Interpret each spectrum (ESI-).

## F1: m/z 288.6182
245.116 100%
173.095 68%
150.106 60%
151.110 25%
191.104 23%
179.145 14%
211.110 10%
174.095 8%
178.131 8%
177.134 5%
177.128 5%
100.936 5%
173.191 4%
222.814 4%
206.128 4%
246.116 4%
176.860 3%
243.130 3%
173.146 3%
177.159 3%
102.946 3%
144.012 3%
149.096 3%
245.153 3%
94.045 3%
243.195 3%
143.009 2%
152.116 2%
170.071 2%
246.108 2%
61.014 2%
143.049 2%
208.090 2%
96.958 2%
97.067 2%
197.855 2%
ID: Reads as inorganic or metal-containing ion. This scan alone may not settle the call. Confidence 0.78. Observed at 462 s. Collision energy 15.

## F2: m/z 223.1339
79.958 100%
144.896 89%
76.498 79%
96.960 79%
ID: Composition C13H19O3-; not identified further. This scan alone may not settle the call. Much of the strong signal is not assigned to this ion. Observed at 466 s. Collision energy 15.

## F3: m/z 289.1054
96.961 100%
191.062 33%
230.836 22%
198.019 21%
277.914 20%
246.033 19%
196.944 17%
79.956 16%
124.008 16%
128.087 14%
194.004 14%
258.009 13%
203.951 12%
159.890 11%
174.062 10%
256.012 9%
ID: Composition C14H18NaO5-; not identified further. This ion alone may not settle the call. Much of the strong signal is not assigned to this ion. Observed at 467 s. Collision energy 15.

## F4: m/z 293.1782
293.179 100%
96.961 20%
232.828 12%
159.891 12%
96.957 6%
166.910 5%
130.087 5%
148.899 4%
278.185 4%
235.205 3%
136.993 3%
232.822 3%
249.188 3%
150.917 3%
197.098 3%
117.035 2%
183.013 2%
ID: Mass differences fit CO2 to 249.188. Composition C14H29O4S-; not identified further. This scan alone may not settle the call. Observed at 470 s. Collision energy 15.

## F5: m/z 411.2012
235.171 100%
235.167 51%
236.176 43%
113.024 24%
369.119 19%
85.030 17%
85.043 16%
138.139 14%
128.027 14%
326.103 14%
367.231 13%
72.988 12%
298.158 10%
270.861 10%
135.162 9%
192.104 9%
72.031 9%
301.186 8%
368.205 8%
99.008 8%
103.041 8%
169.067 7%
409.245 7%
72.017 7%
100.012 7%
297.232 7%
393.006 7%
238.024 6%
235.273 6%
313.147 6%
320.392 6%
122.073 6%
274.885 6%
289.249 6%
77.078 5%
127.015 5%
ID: Mass differences fit C6H8O6 to 235.171. Ion formula probably C21H31O8-. Much of the strong signal is not assigned to this ion. Observed at 477 s. Collision energy 15.

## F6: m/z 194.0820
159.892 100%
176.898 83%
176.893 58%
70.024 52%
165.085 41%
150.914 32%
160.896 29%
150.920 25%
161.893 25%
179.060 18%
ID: Composition C10H12NO3-; not identified further. This scan alone may not settle the call. Much of the strong signal is not assigned to this ion. Observed at 479 s. Collision energy 15.

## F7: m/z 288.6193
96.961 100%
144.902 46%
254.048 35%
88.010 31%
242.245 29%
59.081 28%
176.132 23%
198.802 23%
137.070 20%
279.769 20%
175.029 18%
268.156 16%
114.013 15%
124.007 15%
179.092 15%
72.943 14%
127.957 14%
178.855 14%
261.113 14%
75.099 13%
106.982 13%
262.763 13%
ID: Reads as multiply charged ion. This ion alone may not settle the call. Confidence 0.90. Observed at 485 s. Collision energy 15.

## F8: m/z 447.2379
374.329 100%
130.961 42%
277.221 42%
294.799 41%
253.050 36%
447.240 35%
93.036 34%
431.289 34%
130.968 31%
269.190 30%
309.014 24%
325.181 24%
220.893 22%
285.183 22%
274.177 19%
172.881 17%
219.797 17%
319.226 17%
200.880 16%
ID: Mass differences fit C6H10O5 to 285.183. Ion formula probably C25H35O7-. This scan alone may not settle the call. Much of the strong signal is not assigned to this ion. Observed at 490 s. Collision energy 15.

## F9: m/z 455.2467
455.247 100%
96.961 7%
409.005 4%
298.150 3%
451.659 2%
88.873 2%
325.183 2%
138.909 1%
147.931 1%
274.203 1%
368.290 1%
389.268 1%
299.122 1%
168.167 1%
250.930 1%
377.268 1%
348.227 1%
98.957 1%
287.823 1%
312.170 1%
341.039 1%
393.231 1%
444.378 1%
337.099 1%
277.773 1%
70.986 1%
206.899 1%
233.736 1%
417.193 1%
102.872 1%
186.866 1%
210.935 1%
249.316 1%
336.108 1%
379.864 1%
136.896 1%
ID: Composition C24H39O6S-; not identified further. This scan alone may not settle the call. Observed at 492 s. Collision energy 15.

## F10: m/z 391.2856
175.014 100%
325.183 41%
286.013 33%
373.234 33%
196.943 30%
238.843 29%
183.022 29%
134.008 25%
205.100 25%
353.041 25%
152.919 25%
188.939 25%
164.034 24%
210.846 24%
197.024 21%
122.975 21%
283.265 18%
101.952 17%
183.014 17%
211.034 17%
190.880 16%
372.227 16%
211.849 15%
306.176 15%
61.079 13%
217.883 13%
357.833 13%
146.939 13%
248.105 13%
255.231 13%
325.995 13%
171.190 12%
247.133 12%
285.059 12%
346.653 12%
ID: Composition C24H39O4-; not identified further. This scan alone may not settle the call. Much of the strong signal is not assigned to this ion. Observed at 495 s. Collision energy 15.

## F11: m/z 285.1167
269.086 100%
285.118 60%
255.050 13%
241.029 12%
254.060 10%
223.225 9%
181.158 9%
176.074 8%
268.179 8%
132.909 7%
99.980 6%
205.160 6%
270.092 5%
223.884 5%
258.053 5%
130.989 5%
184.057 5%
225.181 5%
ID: Tentatively 3,5-ditert-butyl-4-hydroxybenzenesulfonic acid, CC(C)(C)c1cc(S(=O)(=O)O)cc(C(C)(C)C)c1O (C14H22O4S, [M-H]-). Confidence 0.51. Observed at 499 s. Collision energy 15.
Structure candidates for C14H22O4S [M-H]-, most likely first: 3,5-ditert-butyl-4-hydroxybenzenesulfonic acid, CC(C)(C)c1cc(S(=O)(=O)O)cc(C(C)(C)C)c1O: 0.51; not listed: 0.49

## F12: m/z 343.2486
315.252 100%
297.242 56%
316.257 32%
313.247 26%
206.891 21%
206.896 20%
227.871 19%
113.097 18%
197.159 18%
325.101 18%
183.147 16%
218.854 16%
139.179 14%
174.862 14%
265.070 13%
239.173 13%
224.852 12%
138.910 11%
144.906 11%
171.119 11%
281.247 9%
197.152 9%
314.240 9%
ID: Mass differences fit CH2O2 to 297.242. Ion formula probably C19H35O5-. Much of the strong signal is not assigned to this ion. Observed at 499 s. Collision energy 15.

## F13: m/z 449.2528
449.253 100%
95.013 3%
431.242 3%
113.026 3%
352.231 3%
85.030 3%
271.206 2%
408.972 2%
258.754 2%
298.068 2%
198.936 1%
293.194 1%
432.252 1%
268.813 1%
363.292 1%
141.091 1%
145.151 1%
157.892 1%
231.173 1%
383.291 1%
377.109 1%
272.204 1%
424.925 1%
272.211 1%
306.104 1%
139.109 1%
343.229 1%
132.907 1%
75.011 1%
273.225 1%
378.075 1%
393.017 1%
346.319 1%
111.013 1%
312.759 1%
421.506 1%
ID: Mass differences fit H2O to 431.242. Ion formula probably C25H37O7-. Observed at 500 s. Collision energy 15.

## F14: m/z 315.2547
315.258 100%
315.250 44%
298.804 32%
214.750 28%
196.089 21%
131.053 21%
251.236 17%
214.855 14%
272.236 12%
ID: Ion formula probably C18H35O4-. This scan alone may not settle the call. Observed at 501 s. Collision energy 15.

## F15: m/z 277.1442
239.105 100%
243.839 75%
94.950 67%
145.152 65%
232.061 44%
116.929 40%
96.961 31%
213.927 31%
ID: Ion formula probably C16H21O4-. Much of the strong signal is not assigned to this ion. Observed at 507 s. Collision energy 15.

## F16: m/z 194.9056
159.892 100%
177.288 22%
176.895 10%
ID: Reads as inorganic or metal-containing ion. This scan alone may not settle the call. Confidence 0.78. The spectrum may be mixed. Observed at 510 s. Collision energy 15.

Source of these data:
MS platform: Waters SYNAPT G2-S
